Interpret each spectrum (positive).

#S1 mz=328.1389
57.0704   6.22% (C4H9+);
74.0971   100.00% (C4H12N+);
83.0492   5.64% (C5H7O+);
119.0849   6.53% (C9H11+);
124.0747   6.53%;
135.0809   7.26% (C9H11O+);
140.1068   27.25% (C8H14NO+);
171.0450   5.98% (C11H7O2+);
219.1007   6.06%;
219.8714   13.39%;
229.0913   5.92%;
264.1247   5.83% (C14H18NO4+ (loss of CH2O2 + H2O));
265.1065   9.08%;
292.1183   9.78% (C15H18NO5+ (loss of 2 H2O));
293.1051   8.20%;
310.1289   16.63% (C15H20NO6+ (loss of H2O))
The ion is C15H22NO7+. This scan alone may not settle the call. Confidence 0.96. It comes off at 212 s.

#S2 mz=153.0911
55.0550   13.83% (C4H7+ (loss of C5H6O2));
57.0342   9.05% (C3H5O+ (loss of C6H8O));
79.0547   3.23%;
83.0497   9.91% (C5H7O+ (loss of C4H6O));
93.0703   2.71%;
97.0654   2.98%;
107.0497   2.10%;
107.0860   10.64% (C8H11+ (loss of CH2O2));
109.0651   2.11%;
111.0444   100.00% (C6H7O2+ (loss of C3H6));
111.0809   2.36%;
125.0603   4.17% (C7H9O2+ (loss of C2H4));
125.0965   6.81% (C8H13O+ (loss of CO));
135.0443   2.89%;
135.0808   3.73%;
153.0911   17.19% (C9H13O2+ precursor)
C9H13O2+; most likely C9H12O2 as [M+H]+. No structure assigned. Confidence 0.81. It comes off at 289 s.
Candidates for C9H12O2 [M+H]+, with the chance of each: 2-Isopropyl-1,4-benzenediol, CC(C)c1cc(O)ccc1O: 0.10; 4-butylcyclopent-4-ene-1,3-dione, CCCCC1=CC(=O)CC1=O: 0.07; 3-butylidene-5-methylfuran-2-one, CCCC=C1C=C(C)OC1=O: 0.05; none of these: 0.78

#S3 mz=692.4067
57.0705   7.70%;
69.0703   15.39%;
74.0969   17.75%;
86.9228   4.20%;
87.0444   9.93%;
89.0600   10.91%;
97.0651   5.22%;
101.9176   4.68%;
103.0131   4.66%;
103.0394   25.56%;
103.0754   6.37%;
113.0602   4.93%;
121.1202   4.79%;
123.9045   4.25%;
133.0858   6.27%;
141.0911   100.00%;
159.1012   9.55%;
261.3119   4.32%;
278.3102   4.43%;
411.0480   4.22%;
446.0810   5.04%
Formula candidates: C30H62NO16+ (score 0.64, explains 64%). Under C30H62NO16+: fragment formulas: 159.1012 C8H15O3+, 141.0911 C8H13O2+, 133.0858 C6H13O3+, 113.0602 C6H9O2+, 103.0754 C5H11O2+, 103.0394 C4H7O3+, 97.0651 C6H9O+, 89.0600 C4H9O2+, 87.0444 C4H7O2+, 69.0703 C5H9+, 57.0705 C4H9+. It comes off at 350 s.

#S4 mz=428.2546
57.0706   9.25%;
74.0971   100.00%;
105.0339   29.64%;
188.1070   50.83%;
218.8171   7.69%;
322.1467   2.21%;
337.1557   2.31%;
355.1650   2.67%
Formula candidates: C24H34N3O4+ (score 0.72, explains 59%). Top candidate: [M+H]+ of C24H33N3O4. Under C24H34N3O4+: main product ions: 188.1070 C12H14NO+, 105.0339 C7H5O+, 74.0971 C4H12N+, 57.0706 C4H9+. It comes off at 365 s.

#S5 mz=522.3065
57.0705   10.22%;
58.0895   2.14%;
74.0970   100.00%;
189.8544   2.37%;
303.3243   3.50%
Formula candidates: C28H44NO8+ (score 0.57, explains 73%). Under C28H44NO8+: main product ions: 74.0970 C4H12N+, 57.0705 C4H9+. It comes off at 390 s.

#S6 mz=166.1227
56.0501   3.12% (C3H6N+);
58.0659   1.77% (C3H8N+);
60.0452   0.83%;
68.0501   16.91% (C4H6N+ (loss of C6H10O));
71.0862   1.26% (C5H11+ (loss of C5H5NO));
74.0606   3.60% (C3H8NO+ (loss of C7H8));
84.9603   2.99%;
109.0526   5.87% (C6H7NO+•);
115.9643   1.41%;
118.0865   31.10%;
122.0817   2.03%;
138.1278   7.21% (C9H16N+ (loss of CO));
142.9668   3.86%;
148.0979   0.63%;
166.1230   100.00% (C10H16NO+ precursor)
Tentative composition C10H16NO+. Confidence 0.83. It comes off at 512 s.

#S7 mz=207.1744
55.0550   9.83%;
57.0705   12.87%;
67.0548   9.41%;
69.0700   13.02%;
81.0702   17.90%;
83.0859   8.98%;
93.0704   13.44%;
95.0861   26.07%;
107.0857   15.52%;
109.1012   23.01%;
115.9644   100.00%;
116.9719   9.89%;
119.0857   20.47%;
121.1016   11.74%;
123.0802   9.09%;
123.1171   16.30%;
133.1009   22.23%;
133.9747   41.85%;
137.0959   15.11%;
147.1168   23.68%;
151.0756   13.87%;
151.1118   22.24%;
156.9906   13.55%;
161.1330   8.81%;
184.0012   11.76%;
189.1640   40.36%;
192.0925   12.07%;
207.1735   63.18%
Losses from the precursor: H2O to 189.1640, C4H8 to 151.1118. By mass alone: 161.1330 C12H17+, 151.1118 C10H15O+, 147.1168 C11H15+, 123.1171 C9H15+, 121.1016 C9H13+, 119.0857 C9H11+, 109.1012 C8H13+, 107.0857 C8H11+, 95.0861 C7H11+, 93.0704 C7H9+, 83.0859 C6H11+, 81.0702 C6H9+, 69.0700 C5H9+, 67.0548 C5H7+, 57.0705 C4H9+. It comes off at 581 s.

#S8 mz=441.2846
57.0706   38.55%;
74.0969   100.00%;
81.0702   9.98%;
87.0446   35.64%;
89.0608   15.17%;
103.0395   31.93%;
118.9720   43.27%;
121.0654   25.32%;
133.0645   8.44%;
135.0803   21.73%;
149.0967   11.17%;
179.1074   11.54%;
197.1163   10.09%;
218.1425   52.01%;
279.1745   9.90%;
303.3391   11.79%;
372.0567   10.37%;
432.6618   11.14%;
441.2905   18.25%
The ion is C24H41O7+. This scan alone may not settle the call. It comes off at 604 s.

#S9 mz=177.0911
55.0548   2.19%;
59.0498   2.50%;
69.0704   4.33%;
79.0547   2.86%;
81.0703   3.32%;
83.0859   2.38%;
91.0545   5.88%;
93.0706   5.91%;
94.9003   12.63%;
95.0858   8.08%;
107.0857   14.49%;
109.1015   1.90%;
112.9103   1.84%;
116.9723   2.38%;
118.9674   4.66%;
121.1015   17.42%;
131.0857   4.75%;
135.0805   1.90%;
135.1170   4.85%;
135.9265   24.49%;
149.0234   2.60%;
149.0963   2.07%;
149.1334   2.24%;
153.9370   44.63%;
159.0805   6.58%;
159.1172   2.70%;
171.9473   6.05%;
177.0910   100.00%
The ion is C11H13O2+. It comes off at 606 s.

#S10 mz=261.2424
57.0706   100.00% (C4H9+);
69.0704   5.34% (C5H9+);
71.0861   64.99% (C5H11+);
81.0703   7.51% (C6H9+);
82.9455   4.55%;
85.1016   39.11% (C6H13+);
89.0602   94.43%;
93.0702   7.17% (C7H9+);
95.0859   5.63% (C7H11+);
107.0707   37.06% (C4H11O3+);
107.0853   5.88% (C8H11+);
108.9270   3.10%;
109.1015   6.84% (C8H13+);
119.0857   5.46%;
121.1011   8.81% (C9H13+);
133.1010   4.13%;
135.1171   4.51% (C10H15+);
145.1010   6.25%;
147.1170   6.57%;
149.1320   3.41%;
159.1171   7.32%;
161.1314   4.05%;
173.1323   6.27%;
179.1070   8.16%;
217.1950   4.07%;
243.2092   5.75%
[M+H]+ of C15H32O3; probably 2-(2-undecoxyethoxy)ethanol, CCCCCCCCCCCOCCOCCO or a near isomer. Class: Organooxygen compounds. Confidence 0.72. It comes off at 616 s.
Candidates for C15H32O3 [M+H]+, with the chance of each: 2-(2-undecoxyethoxy)ethanol, CCCCCCCCCCCOCCOCCO: 0.72; none of these: 0.28

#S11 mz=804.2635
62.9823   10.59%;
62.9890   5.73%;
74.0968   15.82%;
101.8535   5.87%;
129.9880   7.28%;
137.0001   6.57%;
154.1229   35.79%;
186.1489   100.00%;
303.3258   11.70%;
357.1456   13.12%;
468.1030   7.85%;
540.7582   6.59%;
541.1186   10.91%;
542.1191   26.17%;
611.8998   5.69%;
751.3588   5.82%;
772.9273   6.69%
By mass alone: 154.1229 C9H16NO+, 74.0968 C4H12N+. It comes off at 717 s.

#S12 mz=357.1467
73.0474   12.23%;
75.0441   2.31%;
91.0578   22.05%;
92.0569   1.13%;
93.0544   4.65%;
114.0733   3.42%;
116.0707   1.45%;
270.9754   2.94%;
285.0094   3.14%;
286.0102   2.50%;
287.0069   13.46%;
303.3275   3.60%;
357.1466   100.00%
By mass alone: 116.0707 C5H10NO2+, 75.0441 C3H7O2+. It comes off at 757 s.

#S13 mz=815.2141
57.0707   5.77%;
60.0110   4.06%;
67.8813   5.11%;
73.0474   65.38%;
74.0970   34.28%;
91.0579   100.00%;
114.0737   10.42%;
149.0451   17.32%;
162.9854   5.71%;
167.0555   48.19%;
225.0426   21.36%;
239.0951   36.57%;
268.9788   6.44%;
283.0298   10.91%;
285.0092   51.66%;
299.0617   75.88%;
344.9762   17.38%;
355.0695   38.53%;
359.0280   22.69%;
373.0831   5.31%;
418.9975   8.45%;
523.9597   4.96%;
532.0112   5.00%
Reads as siloxane background ion. Confidence 0.95. It comes off at 758 s.

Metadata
Source given for the study: environmental samples
Acquired on: Q Exactive HF
Study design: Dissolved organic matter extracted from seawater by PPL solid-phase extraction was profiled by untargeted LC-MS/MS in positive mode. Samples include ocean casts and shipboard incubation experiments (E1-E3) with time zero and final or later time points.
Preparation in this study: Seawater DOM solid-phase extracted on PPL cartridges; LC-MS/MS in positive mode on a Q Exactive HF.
Sample: method: LC-MS/MS positive mode, Q Exactive HF; setting: incubation experiment E2; extract: PPL solid-phase extraction; material: seawater dissolved organic matter
Data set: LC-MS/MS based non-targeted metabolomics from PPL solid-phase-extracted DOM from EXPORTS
